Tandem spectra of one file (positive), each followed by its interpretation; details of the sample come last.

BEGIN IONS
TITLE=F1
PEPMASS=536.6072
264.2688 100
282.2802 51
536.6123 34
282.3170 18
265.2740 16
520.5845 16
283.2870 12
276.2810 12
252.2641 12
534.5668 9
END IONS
Formula: undetermined. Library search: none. Retention time: 10.3 min.

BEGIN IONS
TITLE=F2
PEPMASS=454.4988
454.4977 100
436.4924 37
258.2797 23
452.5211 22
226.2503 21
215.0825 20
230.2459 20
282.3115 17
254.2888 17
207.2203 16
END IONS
Formula: undetermined. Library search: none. Retention time: 8.9 min.

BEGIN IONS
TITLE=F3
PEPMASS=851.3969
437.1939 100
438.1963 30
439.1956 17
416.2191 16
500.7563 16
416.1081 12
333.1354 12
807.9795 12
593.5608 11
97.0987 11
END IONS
Formula: undetermined. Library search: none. Retention time: 6.0 min.

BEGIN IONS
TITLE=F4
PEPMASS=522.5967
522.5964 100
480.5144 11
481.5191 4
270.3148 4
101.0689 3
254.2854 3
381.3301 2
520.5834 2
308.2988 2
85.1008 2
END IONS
Best ion formula, uncertain: C36H76N+. Retention time: 11.0 min.

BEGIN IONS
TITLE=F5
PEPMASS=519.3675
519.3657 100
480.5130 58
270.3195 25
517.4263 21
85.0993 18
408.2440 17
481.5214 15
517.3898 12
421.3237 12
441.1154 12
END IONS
Formula: undetermined. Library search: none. Retention time: 10.8 min.

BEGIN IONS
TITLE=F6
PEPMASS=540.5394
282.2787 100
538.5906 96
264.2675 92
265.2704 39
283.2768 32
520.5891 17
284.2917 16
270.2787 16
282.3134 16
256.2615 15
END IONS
Formula: undetermined. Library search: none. Retention time: 10.3 min.

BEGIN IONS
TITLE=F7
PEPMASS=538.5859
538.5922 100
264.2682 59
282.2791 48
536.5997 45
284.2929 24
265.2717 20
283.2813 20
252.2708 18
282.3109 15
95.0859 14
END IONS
Fragments with one fitting formula: 95.0859 C7H11+. Formula: undetermined. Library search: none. Retention time: 10.5 min.

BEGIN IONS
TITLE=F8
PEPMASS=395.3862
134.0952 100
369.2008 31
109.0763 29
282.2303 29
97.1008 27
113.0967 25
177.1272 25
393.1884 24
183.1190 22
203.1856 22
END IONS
Fragments with one fitting formula: 113.0967 C7H13O+, 109.0763 C6H9N2+, 97.1008 C7H13+. Formula: undetermined. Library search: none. Retention time: 10.9 min.

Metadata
Source given for the study: Homo sapiens
Mass spectrometer: maXis
Run details: material: fermented food; food sample: FF6
Title: CF Sputum vs. Food
Accession: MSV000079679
